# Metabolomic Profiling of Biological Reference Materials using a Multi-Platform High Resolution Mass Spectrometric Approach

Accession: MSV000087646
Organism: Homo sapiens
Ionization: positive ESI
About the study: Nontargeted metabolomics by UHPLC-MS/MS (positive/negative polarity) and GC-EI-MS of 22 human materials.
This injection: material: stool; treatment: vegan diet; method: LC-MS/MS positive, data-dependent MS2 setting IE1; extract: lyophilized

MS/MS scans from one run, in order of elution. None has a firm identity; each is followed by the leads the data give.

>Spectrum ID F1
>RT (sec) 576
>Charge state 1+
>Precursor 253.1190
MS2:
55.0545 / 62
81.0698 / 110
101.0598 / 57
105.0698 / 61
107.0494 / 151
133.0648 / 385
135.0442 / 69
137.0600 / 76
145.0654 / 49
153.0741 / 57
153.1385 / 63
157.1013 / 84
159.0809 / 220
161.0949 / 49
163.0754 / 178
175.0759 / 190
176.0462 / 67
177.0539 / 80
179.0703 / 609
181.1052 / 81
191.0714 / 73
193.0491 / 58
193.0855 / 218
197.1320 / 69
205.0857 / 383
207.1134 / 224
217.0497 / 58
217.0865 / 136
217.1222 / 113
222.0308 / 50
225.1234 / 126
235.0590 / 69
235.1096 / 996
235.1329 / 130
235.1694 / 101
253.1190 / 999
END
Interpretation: Best ion formula, uncertain: C12H17N2O4+. This ion alone may not settle the call.
Fragment ions: 253.1190 C12H17N2O4+ (precursor) | 225.1234 C11H17N2O3+ loss of CO | 207.1134 C11H15N2O2+ loss of CH2O2 | 193.0855 C11H13O3+ loss of CH4N2O | 193.0491 C10H9O4+ loss of C2H8N2 | 179.0703 C10H11O3+ loss of C2H6N2O | 177.0539 C10H9O3+ loss of C2H8N2O | 175.0759 C11H11O2+ loss of CH6N2O2 | 163.0754 C10H11O2+ loss of C2H6N2O2 | 159.0809 C11H11O+ loss of CH6N2O3 | 153.1385 C9H17N2+ loss of C3O4 | 145.0654 C10H9O+ | 137.0600 C8H9O2+ | 135.0442 C8H7O2+ | 133.0648 C9H9O+ | 107.0494 C7H7O+ | 105.0698 C8H9+ | 101.0598 C5H9O2+ | 81.0698 C6H9+ | 55.0545 C4H7+

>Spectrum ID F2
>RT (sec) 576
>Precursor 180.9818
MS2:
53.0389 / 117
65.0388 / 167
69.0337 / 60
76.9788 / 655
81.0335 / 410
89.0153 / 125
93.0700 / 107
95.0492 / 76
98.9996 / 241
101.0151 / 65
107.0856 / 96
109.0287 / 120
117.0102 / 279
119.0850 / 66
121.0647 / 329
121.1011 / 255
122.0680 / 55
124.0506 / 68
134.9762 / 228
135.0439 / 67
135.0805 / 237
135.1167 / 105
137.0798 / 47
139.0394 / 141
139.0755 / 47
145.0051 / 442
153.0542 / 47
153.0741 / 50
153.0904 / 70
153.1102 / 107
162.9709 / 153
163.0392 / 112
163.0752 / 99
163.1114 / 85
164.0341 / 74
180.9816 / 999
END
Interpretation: Best ion formula, uncertain: C6H7Cl2O2+.
Fragment ions: 180.9816 C6H7Cl2O2+ (precursor) | 162.9709 C6H5Cl2O+ loss of H2O | 145.0051 C6H6ClO2+ loss of HCl | 134.9762 C5H5Cl2+ loss of CH2O2 | 117.0102 C5H6ClO+ loss of CHClO | 101.0151 C5H6Cl+ loss of CHClO2 | 98.9996 C5H4Cl+ loss of CH3ClO2 | 95.0492 C6H7O+ loss of Cl2O | 89.0153 C4H6Cl+ loss of C2HClO2 | 81.0335 C5H5O+ loss of CH2Cl2O | 76.9788 C2H2ClO+ | 69.0337 C4H5O+ | 65.0388 C5H5+ | 53.0389 C4H5+
Ranked candidates for C6H6Cl2O2 [M+H]+: 1,6-dichlorohex-3-ene-2,5-dione, O=C(C=CC(=O)CCl)CCl 0.36 | 4-chlorobut-2-ynyl 2-chloroacetate, O=C(CCl)OCC#CCCl 0.04 | 4-(chloromethyl)-3-(chloromethylidene)oxolan-2-one, O=C1OCC(CCl)C1=CCl 0.03 | none of these 0.57

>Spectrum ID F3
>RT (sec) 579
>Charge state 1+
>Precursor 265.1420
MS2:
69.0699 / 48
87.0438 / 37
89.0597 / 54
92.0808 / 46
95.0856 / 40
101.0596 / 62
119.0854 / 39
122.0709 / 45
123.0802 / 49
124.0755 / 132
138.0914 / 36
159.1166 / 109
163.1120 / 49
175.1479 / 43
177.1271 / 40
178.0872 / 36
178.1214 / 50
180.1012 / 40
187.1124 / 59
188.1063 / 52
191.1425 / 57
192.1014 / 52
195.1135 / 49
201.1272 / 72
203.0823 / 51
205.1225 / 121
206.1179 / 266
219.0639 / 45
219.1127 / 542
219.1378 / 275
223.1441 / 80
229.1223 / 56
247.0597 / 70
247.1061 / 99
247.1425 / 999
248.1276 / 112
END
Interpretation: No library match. No formula scored well. Precursor loses CH2O2 to 219.1378. Low-mass fragments fit 159.1166 C12H15+, 101.0596 C5H9O2+, 89.0597 C4H9O2+.

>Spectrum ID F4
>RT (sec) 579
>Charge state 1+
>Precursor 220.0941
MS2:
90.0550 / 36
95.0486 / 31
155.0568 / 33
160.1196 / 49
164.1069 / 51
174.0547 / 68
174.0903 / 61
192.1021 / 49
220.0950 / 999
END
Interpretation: Best ion formula, uncertain: C10H15NNaO3+. This ion alone may not settle the call.

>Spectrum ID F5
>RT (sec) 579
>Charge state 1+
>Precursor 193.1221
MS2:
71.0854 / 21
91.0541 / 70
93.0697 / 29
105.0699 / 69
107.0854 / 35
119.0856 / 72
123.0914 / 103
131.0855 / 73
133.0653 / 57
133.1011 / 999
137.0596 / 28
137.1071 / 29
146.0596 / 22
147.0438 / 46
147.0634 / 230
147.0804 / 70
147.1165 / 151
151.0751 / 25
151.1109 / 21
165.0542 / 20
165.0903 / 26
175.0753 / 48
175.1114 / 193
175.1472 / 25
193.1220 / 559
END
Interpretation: Likely Jasmonic acid, CCC=CCC1C(=O)CCC1CC(=O)O or a close isomer (C12H18O3, [M+H-H2O]+).
Fragment ions: 193.1220 C12H17O2+ (precursor) | 175.1114 C12H15O+ loss of H2O | 147.1165 C11H15+ loss of CH2O2 | 147.0804 C10H11O+ loss of C2H6O | 133.1011 C10H13+ loss of C2H4O2 | 133.0653 C9H9O+ loss of C3H8O | 131.0855 C10H11+ loss of C2H6O2 | 119.0856 C9H11+ loss of C3H6O2 | 105.0699 C8H9+ loss of C4H8O2 | 91.0541 C7H7+
Ranked candidates for C12H18O3 [M+H-H2O]+: Jasmonic acid, CCC=CCC1C(=O)CCC1CC(=O)O 0.36 | none of these 0.64

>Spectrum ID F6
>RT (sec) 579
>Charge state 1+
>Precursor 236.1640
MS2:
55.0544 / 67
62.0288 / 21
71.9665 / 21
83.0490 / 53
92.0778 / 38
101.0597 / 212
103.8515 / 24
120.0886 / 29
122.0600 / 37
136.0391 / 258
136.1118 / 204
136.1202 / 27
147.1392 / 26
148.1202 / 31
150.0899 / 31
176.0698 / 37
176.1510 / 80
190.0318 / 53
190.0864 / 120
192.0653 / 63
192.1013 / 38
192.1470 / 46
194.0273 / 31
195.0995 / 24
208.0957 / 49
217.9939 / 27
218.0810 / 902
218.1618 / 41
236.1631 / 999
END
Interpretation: Best ion formula, uncertain: C14H22NO2+.

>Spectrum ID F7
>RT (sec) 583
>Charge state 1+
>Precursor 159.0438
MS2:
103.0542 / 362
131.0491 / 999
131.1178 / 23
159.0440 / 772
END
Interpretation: Likely formula C10H6O2 ([M+H]+, ion C10H7O2+).
Fragment ions: 159.0440 C10H7O2+ (precursor) | 131.0491 C9H7O+ loss of CO | 103.0542 C8H7+ loss of C2O2
Ranked candidates for C10H6O2 [M+H]+: 1,2-Naphthoquinone, O=C1C=Cc2ccccc2C1=O 0.38 | 1,4-Naphthoquinone, O=C1C=CC(=O)c2ccccc21 0.22 | 3-methylideneindene-1,2-dione, C=C1C(=O)C(=O)c2ccccc21 0.07 | azulene-1,5-dione, O=C1C=Cc2cc(=O)cccc21 0.06 | azulene-1,7-dione, O=C1C=Cc2cccc(=O)cc21 0.04 | none of these 0.23

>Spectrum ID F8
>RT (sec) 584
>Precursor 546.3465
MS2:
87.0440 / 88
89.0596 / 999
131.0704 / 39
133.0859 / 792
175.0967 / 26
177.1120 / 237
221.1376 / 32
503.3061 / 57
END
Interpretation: Likely formula C24H48O12 ([M+NH4]+, ion C24H52NO12+).
Fragment ions: 503.3061 C22H47O12+ loss of C2H5N | 177.1120 C8H17O4+ | 133.0859 C6H13O3+ | 89.0596 C4H9O2+ | 87.0440 C4H7O2+
Ranked candidates: C=COCCOCCOCCOCCOCCOCCOCCOCCOCCOCCOCCO as [M+NH4]+ 0.32 | C1COCCOCCOCCOCCOCCOCCOCCOCCOCCOCCOCCO1 as [M+NH4]+ 0.07 | NCCOCCOCCOCCOCCOCCOCCOCCOCCOCCOCCOCCO as [M+H]+ 0.05 | C=CCOCC(O)COCCOCCOCCOCCOCCOCCOCCOCCOCCO as [M+NH4]+ (in silico) 0.03 | none of these 0.53
